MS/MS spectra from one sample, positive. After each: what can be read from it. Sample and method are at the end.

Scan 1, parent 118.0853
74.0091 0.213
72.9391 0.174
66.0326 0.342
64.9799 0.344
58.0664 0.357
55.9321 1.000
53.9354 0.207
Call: Tentative composition C5H12NO2+. Some main peaks are unassigned, so the spectrum may be mixed. It comes off at 15 s.

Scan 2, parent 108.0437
80.0483 0.406 [C5H6N+]
78.0330 0.109 [C5H4N+]
76.0187 0.333
65.0387 0.188 [C5H5+]
62.0146 0.225
61.0046 0.177
53.0353 0.264
52.0176 0.135 [C3H2N+]
51.0207 1.000
50.0144 0.175
Call: Likely formula C6H5NO ([M+H]+, ion C6H6NO+). (p = 0.97). It comes off at 20 s.
Possible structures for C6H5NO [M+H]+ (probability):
- Nitrosobenzene, O=Nc1ccccc1, p=10%
- Pyridine-3-carbaldehyde, O=Cc1cccnc1, p=5%
- 1,4-benzoquinone imine, N=C1C=CC(=O)C=C1, p=4%
- 7-oxabicyclo[4.1.0]hepta-1(6),2,4-trien-3-amine, Nc1ccc2c(c1)O2, p=4%
- none of these, p=77%

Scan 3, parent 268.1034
136.0622 0.133 [C5H6N5+ protonated adenine]
135.0895 0.102
120.0353 0.175
119.0343 1.000
109.0488 0.136 [C3H9O4+]
94.0408 0.134
92.0237 0.613 [C4H2N3+]
67.0285 0.345 [C3H3N2+]
65.0119 0.323 [C3HN2+]
57.0338 0.179 [C3H5O+]
Call: Likely Adenosine, Nc1ncnc2c1ncn2C1OC(CO)C(O)C1O (C10H13N5O4, [M+H]+). (p = 0.78). It comes off at 21 s.
Possible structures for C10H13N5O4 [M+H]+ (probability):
- Adenosine, Nc1ncnc2c1ncn2C1OC(CO)C(O)C1O, p=78%
- none of these, p=22%

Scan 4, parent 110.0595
80.0496 0.208 [C5H6N+]
55.9339 0.341
53.9966 1.000 [C2NO+]
53.0196 0.379
52.0303 0.322
50.0143 0.970
Call: Likely formula C6H7NO ([M+H]+, ion C6H8NO+). (p = 0.81). It comes off at 22 s.

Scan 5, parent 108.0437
80.0471 0.244
67.0420 0.274
65.0385 0.235 [C5H5+]
63.0207 0.344
61.0041 0.227
55.9347 1.000
53.9967 0.590 [C2NO+]
52.0175 0.550 [C3H2N+]
51.0202 0.386
50.0149 0.534
Call: Likely formula C6H5NO ([M+H]+, ion C6H6NO+). (p = 0.89). It comes off at 24 s.

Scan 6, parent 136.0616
104.0491 0.162
92.0212 0.043
66.0192 0.038
65.0121 1.000 [C3HN2+]
55.9336 0.167
55.0265 0.260
53.0140 0.195 [C2HN2+]
Call: Ion formula C5H6N5+; adduct and structure open. This scan alone may not settle the call. (p = 0.98). It comes off at 24 s.

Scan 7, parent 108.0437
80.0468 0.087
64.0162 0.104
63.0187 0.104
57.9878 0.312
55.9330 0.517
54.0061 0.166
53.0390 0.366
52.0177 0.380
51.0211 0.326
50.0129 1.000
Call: Ion formula C6H6NO+; adduct and structure open. This scan alone may not settle the call. Some main peaks are unassigned, so the spectrum may be mixed. It comes off at 25 s.

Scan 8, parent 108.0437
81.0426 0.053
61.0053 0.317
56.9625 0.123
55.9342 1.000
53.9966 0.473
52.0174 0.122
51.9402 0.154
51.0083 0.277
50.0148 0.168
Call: Ion formula C6H6NO+; adduct and structure open. This scan alone may not settle the call. Some main peaks are unassigned, so the spectrum may be mixed. It comes off at 27 s.

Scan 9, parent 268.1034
136.0573 0.183
120.0362 0.056
119.0334 1.000
94.0423 0.061
92.0233 0.581 [C4H2N3+]
68.0343 0.140
67.0284 0.316 [C3H3N2+]
66.0162 0.101
65.0131 0.242 [C3HN2+]
55.0273 0.066 [C2H3N2+]
Call: Likely Adenosine, Nc1ncnc2c1ncn2C1OC(CO)C(O)C1O (C10H13N5O4, [M+H]+). Likely class: Purine nucleosides. (p = 0.79). It comes off at 31 s.
Possible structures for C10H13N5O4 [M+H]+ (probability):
- Adenosine, Nc1ncnc2c1ncn2C1OC(CO)C(O)C1O, p=79%
- none of these, p=21%

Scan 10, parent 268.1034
136.0608 0.105 [C5H6N5+ protonated adenine]
120.0331 0.156
119.0336 1.000
109.0463 0.108
94.0390 0.121 [C4H4N3+]
92.0224 0.593 [C4H2N3+]
69.0313 0.159
67.0284 0.205 [C3H3N2+]
66.0201 0.087
65.0139 0.208 [C3HN2+]
Call: Likely Adenosine, Nc1ncnc2c1ncn2C1OC(CO)C(O)C1O (C10H13N5O4, [M+H]+). (p = 0.77). It comes off at 31 s.
Possible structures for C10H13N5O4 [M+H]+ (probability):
- Adenosine, Nc1ncnc2c1ncn2C1OC(CO)C(O)C1O, p=77%
- none of these, p=23%

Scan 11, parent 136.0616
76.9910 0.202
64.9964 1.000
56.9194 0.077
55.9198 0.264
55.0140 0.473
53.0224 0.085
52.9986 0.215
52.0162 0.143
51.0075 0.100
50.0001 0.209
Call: Tentative composition C5H6N5+. This scan alone may not settle the call. Some main peaks are unassigned, so the spectrum may be mixed. It comes off at 32 s.

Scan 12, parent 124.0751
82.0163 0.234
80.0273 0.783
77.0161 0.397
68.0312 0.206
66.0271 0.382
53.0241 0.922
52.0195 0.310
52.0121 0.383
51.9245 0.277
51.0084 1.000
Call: Tentative composition C7H10NO+. This scan alone may not settle the call. Some main peaks are unassigned, so the spectrum may be mixed. It comes off at 32 s.

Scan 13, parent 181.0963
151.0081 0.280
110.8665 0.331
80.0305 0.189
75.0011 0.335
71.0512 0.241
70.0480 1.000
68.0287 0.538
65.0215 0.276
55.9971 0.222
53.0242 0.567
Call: Tentative composition C9H13N2O2+. This scan alone may not settle the call. Some main peaks are unassigned, so the spectrum may be mixed. It comes off at 33 s.

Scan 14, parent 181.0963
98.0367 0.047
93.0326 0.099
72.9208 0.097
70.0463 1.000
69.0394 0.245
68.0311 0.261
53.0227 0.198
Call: Tentative composition C9H13N2O2+. This scan alone may not settle the call. Some main peaks are unassigned, so the spectrum may be mixed. It comes off at 34 s.

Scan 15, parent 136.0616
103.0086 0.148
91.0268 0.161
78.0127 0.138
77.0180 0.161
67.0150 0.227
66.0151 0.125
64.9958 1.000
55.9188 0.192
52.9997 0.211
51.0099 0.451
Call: Ion formula C5H6N5+; adduct and structure open. This scan alone may not settle the call. Some main peaks are unassigned, so the spectrum may be mixed. It comes off at 34 s.

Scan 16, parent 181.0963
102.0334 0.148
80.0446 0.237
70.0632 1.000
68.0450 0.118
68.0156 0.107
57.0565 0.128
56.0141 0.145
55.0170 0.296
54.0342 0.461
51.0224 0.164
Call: Ion formula C9H13N2O2+; adduct and structure open. Some main peaks are unassigned, so the spectrum may be mixed. It comes off at 34 s.

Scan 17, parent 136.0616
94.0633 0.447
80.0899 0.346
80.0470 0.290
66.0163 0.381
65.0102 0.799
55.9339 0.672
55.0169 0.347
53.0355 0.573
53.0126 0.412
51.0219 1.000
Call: Ion formula C5H6N5+; adduct and structure open. Some main peaks are unassigned, so the spectrum may be mixed. It comes off at 35 s.

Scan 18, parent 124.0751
80.0487 0.218 [C5H6N+]
68.9803 0.150
62.0185 0.142
58.9955 0.472
55.9335 0.154
54.0448 0.188
53.0388 1.000 [C4H5+]
52.0295 0.096
51.0213 0.289 [C4H3+]
50.0138 0.163
Call: Likely formula C7H9NO ([M+H]+, ion C7H10NO+). This scan alone may not settle the call. (p = 0.86). It comes off at 36 s.
Possible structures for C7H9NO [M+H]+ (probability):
- 4-Methoxyaniline, COc1ccc(N)cc1, p=30%
- 4-amino-2-methylphenol, Cc1cc(N)ccc1O, p=5%
- 5-(dimethylamino)pent-2-en-4-ynal, CN(C)C#CC=CC=O, p=3%
- none of these, p=62%

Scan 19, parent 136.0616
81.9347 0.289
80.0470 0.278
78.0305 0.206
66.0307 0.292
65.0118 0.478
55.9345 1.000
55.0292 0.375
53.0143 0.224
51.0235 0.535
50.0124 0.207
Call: Ion formula C5H6N5+; adduct and structure open. Some main peaks are unassigned, so the spectrum may be mixed. It comes off at 39 s.

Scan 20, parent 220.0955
130.0630 0.358
117.0565 0.270
94.0626 0.479
89.0372 0.349 [C7H5+]
78.0413 0.390
77.0370 1.000 [C6H5+]
67.0533 0.383 [C5H7+]
66.0324 0.585 [C4H4N+]
65.0389 0.561 [C5H5+]
53.0374 0.427 [C4H5+]
Call: Tentative composition C12H14NO3+. This scan alone may not settle the call. (p = 0.88). It comes off at 39 s.

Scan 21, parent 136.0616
92.0356 0.176
80.0485 0.245
65.0134 0.859 [C3HN2+]
57.9326 0.122
55.9324 1.000
55.0298 0.139 [C2H3N2+]
54.0336 0.116 [C3H4N+]
53.0376 0.220
51.0236 0.456
50.0141 0.120
Call: Ion formula C5H6N5+; adduct and structure open. (p = 1.00). It comes off at 41 s.

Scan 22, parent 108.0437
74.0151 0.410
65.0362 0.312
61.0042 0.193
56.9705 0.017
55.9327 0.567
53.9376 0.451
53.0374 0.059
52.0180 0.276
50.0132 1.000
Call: Tentative composition C6H6NO+. Some main peaks are unassigned, so the spectrum may be mixed. It comes off at 42 s.

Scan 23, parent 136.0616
105.0560 0.144
81.9344 0.322
77.0132 0.369 [C4HN2+]
66.0213 0.324
65.0378 0.218
65.0133 0.829 [C3HN2+]
63.0101 0.149
55.9332 1.000
53.0122 0.223 [C2HN2+]
51.0229 0.196
Call: Ion formula C5H6N5+; adduct and structure open. (p = 0.95). It comes off at 44 s.

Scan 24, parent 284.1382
133.0483 0.224
132.0430 0.142 [C8H6NO+]
120.0766 0.129 [C3H10N3O2+]
118.0630 0.322
104.0497 0.200 [C7H6N+]
103.0524 0.135 [C8H7+]
91.0536 1.000 [C7H7+]
77.0376 0.670 [C6H5+]
68.0483 0.228 [C4H6N+]
67.0414 0.227
Call: Likely formula C16H17N3O2 ([M+H]+, ion C16H18N3O2+). (p = 0.79). It comes off at 44 s.

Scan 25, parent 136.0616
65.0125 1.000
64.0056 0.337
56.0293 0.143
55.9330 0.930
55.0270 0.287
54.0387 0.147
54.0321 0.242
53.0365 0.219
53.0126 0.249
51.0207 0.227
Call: Ion formula C5H6N5+; adduct and structure open. Some main peaks are unassigned, so the spectrum may be mixed. It comes off at 44 s.

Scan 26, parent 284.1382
133.0493 0.179
120.0783 0.080
109.0744 0.205 [C6H9N2+]
104.0473 0.270
91.0536 1.000 [C7H7+]
77.0387 0.236 [C6H5+]
68.0491 0.240 [C4H6N+]
67.0403 0.134
65.0366 0.094
55.0533 0.097 [C4H7+]
Call: Likely formula C16H17N3O2 ([M+H]+, ion C16H18N3O2+). (p = 0.79). It comes off at 45 s.

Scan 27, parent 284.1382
121.0812 0.121
118.0617 0.246 [C3H8N3O2+]
110.0808 0.154
109.0745 0.308 [C6H9N2+]
105.0537 0.124
91.0533 1.000 [C7H7+]
77.0378 0.324 [C6H5+]
68.0482 0.137 [C4H6N+]
65.0393 0.131 [C5H5+]
55.0537 0.112 [C4H7+]
Call: Likely formula C16H17N3O2 ([M+H]+, ion C16H18N3O2+). (p = 0.78). It comes off at 46 s.

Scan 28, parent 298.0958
136.0335 0.311
120.0101 0.082 [C3H6NO2S+]
119.0109 1.000
93.0077 0.077 [C4HN2O+]
92.0074 0.120
76.9990 0.066
75.0109 0.118
67.0145 0.220
65.0003 0.082
60.9979 0.479
Call: Likely 5'-methylthioadenosine, CSCC1OC(n2cnc3c(N)ncnc32)C(O)C1O (C11H15N5O3S, [M+H]+). This scan alone may not settle the call. (p = 0.77). It comes off at 47 s.
Possible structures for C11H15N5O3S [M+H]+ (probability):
- 5'-methylthioadenosine, CSCC1OC(n2cnc3c(N)ncnc32)C(O)C1O, p=77%
- none of these, p=23%

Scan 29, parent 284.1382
133.0258 0.321
120.0568 0.327
118.0415 0.271
109.0537 0.471
105.0117 0.250
104.0281 0.576
91.0360 1.000
77.0233 0.885
67.0289 0.453 [C3H3N2+]
65.0250 0.429
Call: Likely formula C16H17N3O2 ([M+H]+, ion C16H18N3O2+). This scan alone may not settle the call. (p = 0.75). It comes off at 47 s.

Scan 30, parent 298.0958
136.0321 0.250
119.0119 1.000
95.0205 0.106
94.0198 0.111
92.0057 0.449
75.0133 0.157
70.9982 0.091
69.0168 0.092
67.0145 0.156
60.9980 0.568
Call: Likely 5'-methylthioadenosine, CSCC1OC(n2cnc3c(N)ncnc32)C(O)C1O (C11H15N5O3S, [M+H]+). This scan alone may not settle the call. (p = 0.77). It comes off at 47 s.
Possible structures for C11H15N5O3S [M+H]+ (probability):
- 5'-methylthioadenosine, CSCC1OC(n2cnc3c(N)ncnc32)C(O)C1O, p=77%
- none of these, p=23%

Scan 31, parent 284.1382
118.0396 0.310 [C6H4N3+]
109.0526 0.285
104.0286 0.406
91.0362 1.000
80.0349 0.343
77.0216 0.846
68.0361 0.502
67.0265 0.234
65.0245 0.352
55.0425 0.334
Call: Likely formula C16H17N3O2 ([M+H]+, ion C16H18N3O2+). This scan alone may not settle the call. (p = 0.75). It comes off at 47 s.

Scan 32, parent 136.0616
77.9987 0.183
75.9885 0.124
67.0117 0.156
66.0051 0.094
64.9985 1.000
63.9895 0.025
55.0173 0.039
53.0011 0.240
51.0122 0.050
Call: Ion formula C5H6N5+; adduct and structure open. This scan alone may not settle the call. Some main peaks are unassigned, so the spectrum may be mixed. It comes off at 47 s.

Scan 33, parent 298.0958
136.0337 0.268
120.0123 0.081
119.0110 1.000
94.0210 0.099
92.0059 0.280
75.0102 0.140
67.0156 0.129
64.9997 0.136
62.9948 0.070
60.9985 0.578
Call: Likely 5'-methylthioadenosine, CSCC1OC(n2cnc3c(N)ncnc32)C(O)C1O (C11H15N5O3S, [M+H]+). Likely class: 5'-deoxyribonucleosides. This scan alone may not settle the call. (p = 0.77). It comes off at 48 s.
Possible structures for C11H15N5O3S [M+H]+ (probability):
- 5'-methylthioadenosine, CSCC1OC(n2cnc3c(N)ncnc32)C(O)C1O, p=77%
- none of these, p=23%

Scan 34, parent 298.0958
136.0356 0.160
119.0111 1.000
109.0258 0.115
94.0192 0.088
92.0060 0.314
75.0099 0.111
64.9999 0.164
60.9982 0.221
57.0230 0.082
55.0168 0.080 [C3H3O+]
Call: Likely 5'-methylthioadenosine, CSCC1OC(n2cnc3c(N)ncnc32)C(O)C1O (C11H15N5O3S, [M+H]+). This scan alone may not settle the call. (p = 0.77). It comes off at 48 s.
Possible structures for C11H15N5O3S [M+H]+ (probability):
- 5'-methylthioadenosine, CSCC1OC(n2cnc3c(N)ncnc32)C(O)C1O, p=77%
- none of these, p=23%

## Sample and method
Species: Antarctic bacteria
Mass spectrometer: Agilent QTOF
Study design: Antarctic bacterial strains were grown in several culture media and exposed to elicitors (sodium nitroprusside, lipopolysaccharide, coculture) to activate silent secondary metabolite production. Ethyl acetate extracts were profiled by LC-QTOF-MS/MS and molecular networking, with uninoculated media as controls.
Sample: medium: M2; treatment: sodium nitroprusside (SNP)
Dataset: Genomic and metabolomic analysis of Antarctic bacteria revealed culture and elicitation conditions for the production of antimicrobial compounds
Tags: Metabolome, Antarctic, Bacteria
